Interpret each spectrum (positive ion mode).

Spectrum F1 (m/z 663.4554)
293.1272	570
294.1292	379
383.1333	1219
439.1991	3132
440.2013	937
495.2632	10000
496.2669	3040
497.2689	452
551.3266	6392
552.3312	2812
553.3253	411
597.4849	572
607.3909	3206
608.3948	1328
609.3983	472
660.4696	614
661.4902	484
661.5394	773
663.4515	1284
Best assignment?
The ion is C42H64O4P+. This scan alone may not settle the call. Retention time: 11.0 min.

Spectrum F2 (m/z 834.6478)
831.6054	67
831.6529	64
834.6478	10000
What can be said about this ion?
Best ion formula, uncertain: C47H89NNaO9+. Another ion of the same compound would help confirm this. Retention time: 11.1 min.

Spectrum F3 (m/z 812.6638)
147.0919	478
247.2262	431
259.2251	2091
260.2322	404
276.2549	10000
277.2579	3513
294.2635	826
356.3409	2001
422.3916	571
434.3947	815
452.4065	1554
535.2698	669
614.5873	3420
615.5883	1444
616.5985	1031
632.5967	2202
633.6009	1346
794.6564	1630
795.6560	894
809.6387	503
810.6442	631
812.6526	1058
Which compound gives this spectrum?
Best ion formula, uncertain: C47H90NO9+. Retention time: 11.2 min.

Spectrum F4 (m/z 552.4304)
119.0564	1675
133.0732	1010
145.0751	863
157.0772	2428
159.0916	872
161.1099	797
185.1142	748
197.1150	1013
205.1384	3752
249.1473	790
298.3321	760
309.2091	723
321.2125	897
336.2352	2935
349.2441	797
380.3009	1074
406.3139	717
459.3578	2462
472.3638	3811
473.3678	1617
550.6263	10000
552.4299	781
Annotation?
Fragments with one fitting formula: 159.0916 C10H11N2+. No confident formula. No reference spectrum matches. Retention time: 11.3 min.

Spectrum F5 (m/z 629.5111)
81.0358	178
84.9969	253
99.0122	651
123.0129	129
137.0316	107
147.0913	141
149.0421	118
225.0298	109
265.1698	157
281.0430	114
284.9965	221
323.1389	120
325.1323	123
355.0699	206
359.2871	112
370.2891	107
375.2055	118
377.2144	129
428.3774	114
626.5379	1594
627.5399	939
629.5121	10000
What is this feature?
Likely inorganic or metal-containing ion. Estimated probability 0.80. Retention time: 11.8 min.

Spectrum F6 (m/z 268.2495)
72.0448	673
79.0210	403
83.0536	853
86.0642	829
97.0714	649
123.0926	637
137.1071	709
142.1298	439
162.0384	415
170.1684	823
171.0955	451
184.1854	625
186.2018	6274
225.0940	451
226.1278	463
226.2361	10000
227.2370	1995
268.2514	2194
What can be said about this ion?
Fragments with one fitting formula: 137.1071 C8H13N2+. No confident formula. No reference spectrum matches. Retention time: 12.1 min.

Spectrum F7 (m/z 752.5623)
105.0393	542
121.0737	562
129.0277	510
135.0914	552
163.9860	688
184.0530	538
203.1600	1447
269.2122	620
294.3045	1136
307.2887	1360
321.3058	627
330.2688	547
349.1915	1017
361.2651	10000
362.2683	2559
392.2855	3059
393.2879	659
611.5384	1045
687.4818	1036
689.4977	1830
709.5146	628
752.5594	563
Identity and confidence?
The ion is C43H79NO7P+. This scan alone may not settle the call. Retention time: 12.2 min.

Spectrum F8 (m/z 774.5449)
104.0769	1661
120.9377	2380
145.9727	750
158.9412	831
163.9853	5864
184.0522	4827
185.0572	728
200.9322	779
226.9348	4565
307.2859	1929
362.9167	1533
463.2175	1692
464.2162	900 C22H36NNaO6P+
611.5408	1179 C41H71O3+ loss of C2H7NNaO4P
633.5200	3599 C41H70NaO3+ loss of C2H8NO4P
634.5219	1796
651.5317	891
731.5006	9995 C41H73NaO7P+ loss of C2H5N
732.5052	4231
733.5165	1276
772.5772	3967
774.5436	10000 C43H78NNaO7P+ (precursor)
Identity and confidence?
Best ion formula, uncertain: C43H78NNaO7P+. Another ion of the same compound would help confirm this. Estimated probability 0.68. Retention time: 12.2 min.

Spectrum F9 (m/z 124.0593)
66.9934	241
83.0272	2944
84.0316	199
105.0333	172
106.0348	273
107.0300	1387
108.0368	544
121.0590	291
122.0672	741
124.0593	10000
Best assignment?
Best ion formula, uncertain: C2H7N5Na+. This spectrum alone may not be enough to confirm it. Retention time: 12.2 min.

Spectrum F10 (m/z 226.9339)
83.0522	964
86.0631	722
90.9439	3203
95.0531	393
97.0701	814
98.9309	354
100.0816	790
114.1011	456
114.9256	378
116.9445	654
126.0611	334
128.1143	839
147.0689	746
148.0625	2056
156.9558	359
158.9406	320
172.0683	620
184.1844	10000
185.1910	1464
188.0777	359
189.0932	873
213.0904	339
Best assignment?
Likely inorganic or metal-containing ion. This scan alone may not settle the call. Estimated probability 0.78. Retention time: 12.2 min.

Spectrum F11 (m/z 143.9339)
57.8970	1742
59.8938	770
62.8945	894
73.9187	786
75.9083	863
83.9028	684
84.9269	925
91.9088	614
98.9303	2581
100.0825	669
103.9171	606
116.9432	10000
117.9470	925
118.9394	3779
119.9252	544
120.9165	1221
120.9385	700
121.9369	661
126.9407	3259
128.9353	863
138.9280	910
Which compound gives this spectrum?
Likely inorganic or metal-containing ion. Estimated probability 0.80. Retention time: 12.3 min.

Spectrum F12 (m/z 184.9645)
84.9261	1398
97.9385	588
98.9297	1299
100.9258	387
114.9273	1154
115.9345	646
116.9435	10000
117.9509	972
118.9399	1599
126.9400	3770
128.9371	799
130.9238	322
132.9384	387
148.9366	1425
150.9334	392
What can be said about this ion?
Likely inorganic or metal-containing ion. Estimated probability 0.80. Retention time: 12.3 min.

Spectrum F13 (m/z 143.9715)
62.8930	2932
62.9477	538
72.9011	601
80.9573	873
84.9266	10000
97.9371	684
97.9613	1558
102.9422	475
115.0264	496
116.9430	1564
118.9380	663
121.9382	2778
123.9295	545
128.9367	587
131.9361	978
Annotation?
Likely inorganic or metal-containing ion. Estimated probability 0.80. Retention time: 12.3 min.

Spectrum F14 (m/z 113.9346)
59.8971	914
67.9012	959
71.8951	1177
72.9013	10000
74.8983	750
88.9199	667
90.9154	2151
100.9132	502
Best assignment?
Likely inorganic or metal-containing ion. Estimated probability 0.80. Retention time: 12.5 min.

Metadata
Organism or sample type: Sarcophyton glaucum
MS platform: maXis
Study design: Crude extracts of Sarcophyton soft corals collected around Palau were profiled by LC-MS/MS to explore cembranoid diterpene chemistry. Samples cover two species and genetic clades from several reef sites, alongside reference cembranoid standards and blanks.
Sample: strain: S. glaucum clade F; extract: dichloromethane-methanol (1:1); latitude and longitude as deposited: 7.31 N, 134.52 E; material: soft coral crude extract; method: C18 reverse phase, ESI positive, maXis; setting: KB Channel
Study: Sarcophyton coral samples from Palau
